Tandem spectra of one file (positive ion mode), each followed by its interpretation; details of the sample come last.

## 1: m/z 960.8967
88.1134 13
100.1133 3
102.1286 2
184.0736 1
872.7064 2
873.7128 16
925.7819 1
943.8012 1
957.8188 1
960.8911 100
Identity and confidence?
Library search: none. No formula scored well. By mass alone: 102.1286 C6H16N+, 100.1133 C6H14N+, 88.1134 C5H14N+. RT = 10.7 min

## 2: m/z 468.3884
89.0619 5
133.0856 15
177.1123 7
191.1838 2
283.1757 57 C12H27O7+
283.2047 2
380.3881 3
433.4093 3
451.3463 4
451.3651 14 C24H51O7+
468.3898 100 C24H54NO7+ (precursor)
Which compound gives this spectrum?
Tentatively Hexaethylene glycol monododecyl ether, CCCCCCCCCCCCOCCOCCOCCOCCOCCOCCO or a related isomer (C24H50O7, [M+NH4]+). RT = 4.4 min.
Ranked candidates for C24H50O7 [M+NH4]+: Hexaethylene glycol monododecyl ether, CCCCCCCCCCCCOCCOCCOCCOCCOCCOCCO, p=27%; CCCCCCCCCCC(C)OCCOCCOCCOCCOCCOCCO (in silico), p=4%; CCCCCCCC(CCCC)OCCOCCOCCOCCOCCOCCO, p=3%; something else, p=66%

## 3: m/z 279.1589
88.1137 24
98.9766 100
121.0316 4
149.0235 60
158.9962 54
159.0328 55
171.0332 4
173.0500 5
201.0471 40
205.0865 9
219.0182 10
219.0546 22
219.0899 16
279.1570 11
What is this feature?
Likely calcium adduct ion: CaC10H27N2O4+. RT = 3.7 min

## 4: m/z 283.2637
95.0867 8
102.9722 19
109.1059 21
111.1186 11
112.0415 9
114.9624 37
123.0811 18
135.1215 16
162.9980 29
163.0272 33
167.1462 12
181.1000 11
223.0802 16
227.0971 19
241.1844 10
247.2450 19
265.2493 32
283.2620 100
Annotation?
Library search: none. No formula scored well. By mass alone: 95.0867 C7H11+. RT = 3.1 min

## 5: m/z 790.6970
184.0734 24 C9H12O4+•
185.0767 5
491.4073 9
492.4181 9
493.4228 16
494.4316 4
518.4297 9
519.4396 26 C33H59O4+
547.4716 11 C35H63O4+
549.4741 6
573.4863 9 C37H65O4+
574.4944 9
575.4963 12 C36H65NO4+•
601.5139 10
603.5275 9
605.5507 100 C39H73O4+
675.6319 13 C44H83O4+
773.6532 15
Best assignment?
Best ion formula, uncertain: C49H92NO6+. RT = 9.4 min

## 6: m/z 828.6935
184.0738 5
252.2692 4
264.2692 15 C18H34N+
384.3846 3
618.6178 11 C41H80NO2+
630.6166 43 C42H80NO2+
632.6330 8 C42H82NO2+
648.6274 60 C42H82NO3+
666.6403 8 C42H84NO4+
810.6783 100
828.6906 36 C48H94NO9+ (precursor)
Which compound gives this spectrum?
Ion formula C48H94NO9+; adduct and structure open. Likely class: Sphingolipids. RT = 8.2 min

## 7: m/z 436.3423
71.0885 3
88.1157 2
113.1357 3
149.0230 69 C8H5O3+
167.0333 8
261.1487 4
279.1594 9 C16H23O4+
353.2332 2
391.2826 61
419.3148 2
436.3412 100 C26H46NO4+ (precursor)
Best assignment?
Best ion formula, uncertain: C26H46NO4+. The call may need more than this one scan. RT = 3.8 min

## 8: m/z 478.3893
88.1133 100 C5H14N+
478.3874 90 C29H52NO4+ (precursor)
Best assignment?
Best ion formula, uncertain: C29H52NO4+. Likely class: Steroids and steroid derivatives. RT = 2.7 min

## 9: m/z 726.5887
262.2544 35 C18H32N+
280.2640 4 C18H34NO+
528.5151 14 C36H66NO+
546.5261 46 C36H68NO2+
564.5350 7 C36H70NO3+
708.5782 100 C42H78NO7+
726.5881 42 C42H80NO8+ (precursor)
Identity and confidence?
A weak lead: HexCer 36:2;O2, C42H79NO8, [M+H]+. RT = 6.3 min

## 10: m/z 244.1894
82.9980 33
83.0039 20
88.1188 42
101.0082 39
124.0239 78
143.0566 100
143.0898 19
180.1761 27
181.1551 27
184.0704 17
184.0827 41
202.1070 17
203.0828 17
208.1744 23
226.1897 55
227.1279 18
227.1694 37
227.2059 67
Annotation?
Ion formula C13H26NO3+; adduct and structure open. This scan alone may not settle the call. Some main peaks are unassigned, so the spectrum may be mixed. RT = 3.1 min

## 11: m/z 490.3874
83.0875 7
88.1143 7
100.1128 64 C6H14N+
102.1281 5 C6H16N+
149.0211 4
369.3554 8 C27H45+
370.3492 15 C26H44N+
391.3007 4 C28H39O+
473.2875 8
473.3326 3
473.3464 2
490.3872 100 C30H52NO4+ (precursor)
What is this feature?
C30H52NO4+; most likely C30H51NO4 as [M+H]+. No structure assigned. RT = 11.1 min

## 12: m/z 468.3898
88.1133 5
89.0611 4
133.0855 8
177.1115 7
283.1747 53 C12H27O7+
408.3567 2
408.3853 4
410.3754 2
415.3931 2
426.3452 3
427.3489 15
433.4197 3
451.3523 2
451.3663 11 C24H51O7+
468.3897 100 C24H54NO7+ (precursor)
What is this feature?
Best ion formula, uncertain: C24H54NO7+. The call may need more than this one scan. RT = 4.9 min.
Ranked candidates for C24H50O7 [M+NH4]+: CCCCCCCCCCOCC(C)OCC(C)OCCOCCOCCOCCO (in silico), p=11%; something else, p=89%

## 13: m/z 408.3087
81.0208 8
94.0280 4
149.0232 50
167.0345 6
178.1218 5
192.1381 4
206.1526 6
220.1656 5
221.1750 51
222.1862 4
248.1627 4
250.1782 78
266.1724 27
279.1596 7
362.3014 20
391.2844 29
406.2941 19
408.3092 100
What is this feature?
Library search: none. Candidate ion formulas, none certain: C22H43NNaO4+ 0.12. Mass differences fit NH3 to 391.2844. RT = 3.0 min

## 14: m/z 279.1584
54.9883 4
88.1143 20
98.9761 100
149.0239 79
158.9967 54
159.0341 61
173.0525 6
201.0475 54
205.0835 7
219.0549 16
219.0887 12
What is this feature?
Best ion formula, uncertain: C16H23O4+. Possibly formed in the source. Some main peaks are unassigned, so the spectrum may be mixed. RT = 4.5 min

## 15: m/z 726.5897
262.2541 30 C18H32N+
264.2687 7 C18H34N+
339.2904 16 C21H39O3+
388.2631 25 C27H34NO+
528.5164 14 C36H66NO+
543.4941 4
546.5220 41
564.5351 10 C36H70NO3+
585.4876 18
600.5038 5
611.5388 8 C41H71O3+
628.5247 3
708.5795 100 C42H78NO7+
709.5123 8
What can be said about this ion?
A weak lead: HexCer 36:2;O2, C42H79NO8, [M+H]+. RT = 6.1 min

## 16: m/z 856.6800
184.0734 12 C5H15NO4P+
290.2844 1 C20H36N+
291.2874 2
337.2737 2 C21H37O3+
397.3682 4 C25H49O3+
646.6422 1
657.6406 1 C41H85O5+
658.6387 8 C40H84NO5+
659.5911 9
675.6490 2 C48H83O+
676.6517 11
677.6114 2 C43H81O5+
694.6690 6
796.5507 12
821.7026 5
838.7026 28
839.7167 3
856.6819 100 C49H95NO8P+ (precursor)
What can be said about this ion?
Best ion formula, uncertain: C49H95NO8P+. This scan alone may not settle the call. RT = 8.2 min

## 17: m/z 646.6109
252.2684 5 C17H34N+
264.2695 34 C18H34N+
282.2765 6
616.5981 9
616.6364 1
628.6053 29 C42H78NO2+
644.5490 2
646.6115 100 C42H80NO3+ (precursor)
Identity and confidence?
A weak lead: Cer 42:3;O2, C42H79NO3, [M+H]+. RT = 7.7 min

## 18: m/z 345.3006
57.0727 4
71.0876 3
95.0871 5
123.1163 3
253.2527 23 C17H33O+
271.2633 9 C17H35O2+
327.2885 100 C20H39O3+
328.0789 11
345.3021 31 C20H41O4+ (precursor)
Annotation?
A weak lead: MG 17:0, C20H40O4, [M+H]+. RT = 3.1 min

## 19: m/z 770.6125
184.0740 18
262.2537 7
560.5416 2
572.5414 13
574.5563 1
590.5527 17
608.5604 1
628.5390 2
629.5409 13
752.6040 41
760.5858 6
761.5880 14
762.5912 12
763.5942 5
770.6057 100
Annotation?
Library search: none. No formula scored well. Mass differences fit H2O to 752.6040, C6H12O6 to 590.5527. RT = 6.8 min

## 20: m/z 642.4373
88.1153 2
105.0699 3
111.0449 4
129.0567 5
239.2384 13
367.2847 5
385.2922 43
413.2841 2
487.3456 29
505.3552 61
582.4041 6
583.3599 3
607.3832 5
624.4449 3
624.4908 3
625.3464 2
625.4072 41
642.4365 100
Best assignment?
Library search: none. No formula scored well. By mass alone: 111.0449 C6H7O2+, 105.0699 C8H9+. RT = 4.6 min

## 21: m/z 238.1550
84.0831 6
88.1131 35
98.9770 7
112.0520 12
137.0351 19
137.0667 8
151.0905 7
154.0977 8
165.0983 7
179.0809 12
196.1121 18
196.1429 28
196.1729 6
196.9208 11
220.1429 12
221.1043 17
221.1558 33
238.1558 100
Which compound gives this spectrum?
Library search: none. No formula scored well. Mass differences fit C3H9N to 179.0809. By mass alone: 154.0977 C7H12N3O+, 88.1131 C5H14N+. RT = 4.3 min

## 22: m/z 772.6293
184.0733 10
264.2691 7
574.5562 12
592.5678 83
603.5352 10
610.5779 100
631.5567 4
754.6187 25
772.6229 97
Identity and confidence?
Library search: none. No formula scored well. Mass differences fit H2O to 754.6187, C6H10O5 to 610.5779, C6H12O6 to 592.5678. RT = 6.9 min

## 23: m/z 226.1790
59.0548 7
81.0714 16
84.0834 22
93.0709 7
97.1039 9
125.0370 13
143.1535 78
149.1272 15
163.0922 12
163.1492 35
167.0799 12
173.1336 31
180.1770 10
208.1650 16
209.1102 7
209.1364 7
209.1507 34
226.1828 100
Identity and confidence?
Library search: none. No formula scored well. RT = 3.0 min

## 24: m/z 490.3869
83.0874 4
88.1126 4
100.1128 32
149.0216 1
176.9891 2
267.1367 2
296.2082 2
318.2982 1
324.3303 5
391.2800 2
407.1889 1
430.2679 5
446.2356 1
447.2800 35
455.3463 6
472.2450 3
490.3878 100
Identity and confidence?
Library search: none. No formula scored well. By mass alone: 100.1128 C6H14N+, 88.1126 C5H14N+. RT = 2.7 min

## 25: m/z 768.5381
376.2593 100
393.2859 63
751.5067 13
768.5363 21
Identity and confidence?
Best ion formula, uncertain: C42H70N7O6+. Another ion of the same compound would help confirm this. RT = 0.7 min

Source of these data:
Organism: Mus musculus
Genotype: db/m
Enos background: +/+
Material: sciatic nerve
Health: control
Data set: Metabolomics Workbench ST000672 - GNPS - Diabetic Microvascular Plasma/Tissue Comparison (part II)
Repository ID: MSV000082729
